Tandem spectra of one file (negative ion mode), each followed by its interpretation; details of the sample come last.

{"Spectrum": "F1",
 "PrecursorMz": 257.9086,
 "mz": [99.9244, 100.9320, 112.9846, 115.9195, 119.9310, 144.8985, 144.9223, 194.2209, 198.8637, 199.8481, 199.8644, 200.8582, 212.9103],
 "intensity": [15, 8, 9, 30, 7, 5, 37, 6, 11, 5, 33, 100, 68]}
Reads as inorganic or metal-containing ion. tR 121 s. Collision energy 21.5.

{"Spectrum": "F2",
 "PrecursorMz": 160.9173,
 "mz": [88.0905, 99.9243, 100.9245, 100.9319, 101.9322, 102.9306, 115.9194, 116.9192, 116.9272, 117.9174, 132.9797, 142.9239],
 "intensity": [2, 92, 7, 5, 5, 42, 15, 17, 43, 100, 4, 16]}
Reads as inorganic or metal-containing ion. The spectrum may be mixed. tR 123 s. Collision energy 21.5.

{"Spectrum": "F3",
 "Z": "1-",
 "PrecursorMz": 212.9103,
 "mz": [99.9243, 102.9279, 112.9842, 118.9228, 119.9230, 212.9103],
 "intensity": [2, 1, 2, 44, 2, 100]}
Reads as inorganic or metal-containing ion. tR 122 s. Collision energy 21.5.

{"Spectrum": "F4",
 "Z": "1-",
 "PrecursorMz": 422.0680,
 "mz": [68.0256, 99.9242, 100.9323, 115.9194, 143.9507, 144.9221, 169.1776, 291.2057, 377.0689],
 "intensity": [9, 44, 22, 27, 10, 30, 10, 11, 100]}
Reads as inorganic or metal-containing ion. tR 122 s. Collision energy 21.5.

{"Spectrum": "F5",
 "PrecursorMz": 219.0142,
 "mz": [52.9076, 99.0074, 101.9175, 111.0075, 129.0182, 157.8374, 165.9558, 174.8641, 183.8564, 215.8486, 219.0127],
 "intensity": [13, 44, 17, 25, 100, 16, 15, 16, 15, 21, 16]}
Best ion formula, uncertain: C7H7O8-. tR 118 s. Collision energy 21.5.

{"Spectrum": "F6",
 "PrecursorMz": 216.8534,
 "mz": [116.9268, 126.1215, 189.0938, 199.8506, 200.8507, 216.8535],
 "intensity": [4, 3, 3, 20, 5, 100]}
Reads as inorganic or metal-containing ion. tR 123 s. Collision energy 21.5.

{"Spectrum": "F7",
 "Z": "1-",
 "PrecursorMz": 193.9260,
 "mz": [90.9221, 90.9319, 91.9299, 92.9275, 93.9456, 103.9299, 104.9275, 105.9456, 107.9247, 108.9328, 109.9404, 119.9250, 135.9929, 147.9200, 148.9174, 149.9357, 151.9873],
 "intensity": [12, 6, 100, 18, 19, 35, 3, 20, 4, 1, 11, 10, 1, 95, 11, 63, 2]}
Reads as inorganic or metal-containing ion. tR 124 s. Collision energy 21.5.

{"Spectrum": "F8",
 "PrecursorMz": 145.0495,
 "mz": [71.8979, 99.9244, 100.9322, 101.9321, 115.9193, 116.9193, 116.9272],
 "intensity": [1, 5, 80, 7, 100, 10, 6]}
Reads as inorganic or metal-containing ion. The spectrum may be mixed. tR 119 s. Collision energy 21.5.

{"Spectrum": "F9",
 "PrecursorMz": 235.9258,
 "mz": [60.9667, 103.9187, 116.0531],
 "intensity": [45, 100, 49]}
Reads as inorganic or metal-containing ion. A better scan would help confirm this. tR 119 s. Collision energy 21.5.

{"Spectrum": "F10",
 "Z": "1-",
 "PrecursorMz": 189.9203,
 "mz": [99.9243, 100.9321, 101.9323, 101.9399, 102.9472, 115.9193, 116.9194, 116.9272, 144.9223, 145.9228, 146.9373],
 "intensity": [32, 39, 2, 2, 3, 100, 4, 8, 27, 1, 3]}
Reads as inorganic or metal-containing ion. tR 120 s. Collision energy 21.5.

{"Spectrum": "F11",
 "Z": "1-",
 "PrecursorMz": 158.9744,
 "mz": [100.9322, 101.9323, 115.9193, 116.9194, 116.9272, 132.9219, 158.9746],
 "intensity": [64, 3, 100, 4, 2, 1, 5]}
Reads as inorganic or metal-containing ion. tR 120 s. Collision energy 21.5.

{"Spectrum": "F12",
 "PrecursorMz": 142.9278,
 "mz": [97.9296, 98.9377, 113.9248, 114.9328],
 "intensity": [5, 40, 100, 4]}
Reads as inorganic or metal-containing ion. A better scan would help confirm this. tR 123 s. Collision energy 21.5.

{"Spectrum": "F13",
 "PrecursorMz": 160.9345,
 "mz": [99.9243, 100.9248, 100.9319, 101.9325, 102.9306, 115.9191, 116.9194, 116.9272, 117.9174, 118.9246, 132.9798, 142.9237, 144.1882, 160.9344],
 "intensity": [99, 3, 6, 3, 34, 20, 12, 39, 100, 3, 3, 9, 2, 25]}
Reads as inorganic or metal-containing ion. The spectrum may be mixed. tR 118 s. Collision energy 21.5.

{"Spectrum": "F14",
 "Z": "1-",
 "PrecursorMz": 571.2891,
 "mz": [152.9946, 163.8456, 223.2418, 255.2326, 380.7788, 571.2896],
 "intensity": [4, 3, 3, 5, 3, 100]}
A weak lead: LPI 16:0, C25H49O12P, [M-H]-. tR 119 s. Collision energy 21.5.

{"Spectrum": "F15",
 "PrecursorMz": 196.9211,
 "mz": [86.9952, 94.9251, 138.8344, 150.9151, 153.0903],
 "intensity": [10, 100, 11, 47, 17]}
Reads as inorganic or metal-containing ion. A better scan would help confirm this. tR 122 s. Collision energy 21.5.

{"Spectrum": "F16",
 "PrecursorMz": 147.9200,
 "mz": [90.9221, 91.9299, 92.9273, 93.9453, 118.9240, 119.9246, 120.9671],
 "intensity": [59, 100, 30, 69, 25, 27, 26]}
Reads as inorganic or metal-containing ion. tR 118 s. Collision energy 21.5.

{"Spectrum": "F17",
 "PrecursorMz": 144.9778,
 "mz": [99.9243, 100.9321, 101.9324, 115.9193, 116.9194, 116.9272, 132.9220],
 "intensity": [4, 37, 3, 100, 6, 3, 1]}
Reads as inorganic or metal-containing ion. The spectrum may be mixed. tR 119 s. Collision energy 21.5.

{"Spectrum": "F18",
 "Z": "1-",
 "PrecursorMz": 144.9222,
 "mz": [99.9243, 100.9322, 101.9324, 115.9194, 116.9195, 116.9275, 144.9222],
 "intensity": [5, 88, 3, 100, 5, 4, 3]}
Reads as inorganic or metal-containing ion. tR 119 s. Collision energy 21.5.

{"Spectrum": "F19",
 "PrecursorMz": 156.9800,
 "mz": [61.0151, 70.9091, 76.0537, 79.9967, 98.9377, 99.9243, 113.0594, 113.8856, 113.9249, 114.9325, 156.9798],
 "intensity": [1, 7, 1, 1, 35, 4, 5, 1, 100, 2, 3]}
Reads as inorganic or metal-containing ion. tR 118 s. Collision energy 21.5.

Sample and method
Species: Solanum lycopersicum
Instrument: Thermo Q Exactive Plus Orbitrap
Study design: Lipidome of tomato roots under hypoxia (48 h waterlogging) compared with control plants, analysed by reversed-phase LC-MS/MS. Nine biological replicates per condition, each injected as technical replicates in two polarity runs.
Method: C30 reversed phase, negative mode
Extract: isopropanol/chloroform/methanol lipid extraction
Treatment: hypoxia (48 h waterlogging)
Strain: Moneymaker
Material: roots
Project: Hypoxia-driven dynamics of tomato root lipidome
